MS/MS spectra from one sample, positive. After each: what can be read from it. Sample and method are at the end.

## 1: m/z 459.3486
- dominant, over 50%: 165.092 [C10H13O2+]
- minor, 5 to 20%: 99.076 151.073 301.294 336.659 339.214 355.184 441.335 [C29H45O3+] 457.261 459.343 [C29H47O4+ (precursor)]
Best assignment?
Tentative composition C29H47O4+. Observed at 6.3 min.

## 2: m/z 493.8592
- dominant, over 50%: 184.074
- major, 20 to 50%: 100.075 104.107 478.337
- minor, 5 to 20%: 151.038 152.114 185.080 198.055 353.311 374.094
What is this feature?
Low-mass fragments fit 104.107 C5H14NO+. Observed at 6.5 min.

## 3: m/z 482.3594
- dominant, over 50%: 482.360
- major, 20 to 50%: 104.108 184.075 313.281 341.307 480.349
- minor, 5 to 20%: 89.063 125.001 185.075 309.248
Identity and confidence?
Composition C24H53NO6P+; not identified further. This scan alone may not settle the call. Observed at 6.6 min.

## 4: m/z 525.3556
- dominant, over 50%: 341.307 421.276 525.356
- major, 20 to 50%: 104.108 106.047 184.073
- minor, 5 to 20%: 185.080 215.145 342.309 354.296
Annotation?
Low-mass fragments fit 104.108 C5H14NO+. Observed at 6.7 min.

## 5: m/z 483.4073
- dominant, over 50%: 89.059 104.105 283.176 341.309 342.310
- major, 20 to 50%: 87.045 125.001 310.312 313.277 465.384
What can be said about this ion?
Low-mass fragments fit 89.059 C4H9O2+, 87.045 C4H7O2+. Observed at 6.7 min.

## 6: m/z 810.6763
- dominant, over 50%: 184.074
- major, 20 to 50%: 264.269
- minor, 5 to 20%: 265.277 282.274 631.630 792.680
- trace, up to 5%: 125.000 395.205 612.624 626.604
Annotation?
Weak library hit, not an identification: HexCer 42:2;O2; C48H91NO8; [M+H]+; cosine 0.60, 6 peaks. Observed at 6.9 min.

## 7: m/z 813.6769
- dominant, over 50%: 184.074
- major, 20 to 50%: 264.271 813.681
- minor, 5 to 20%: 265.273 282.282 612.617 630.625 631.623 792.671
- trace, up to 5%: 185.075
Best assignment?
A weak lead: SM 42:3;O2, C47H91N2O6P, [M+H]+. What was isolated is the M+2 isotope of that ion. Observed at 6.9 min.

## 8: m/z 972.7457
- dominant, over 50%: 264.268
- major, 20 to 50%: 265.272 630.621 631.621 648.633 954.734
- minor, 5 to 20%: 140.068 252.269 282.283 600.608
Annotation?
Neutral losses: H2O to 954.734. Observed at 7.0 min.

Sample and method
Organism: Homo sapiens
Acquired on: impact
Clinical group: healthy
Extract: ethanol-water (9:1)
Material: feces
Method: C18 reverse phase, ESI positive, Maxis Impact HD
Time: day 6
Data set: Malawi Legume Study
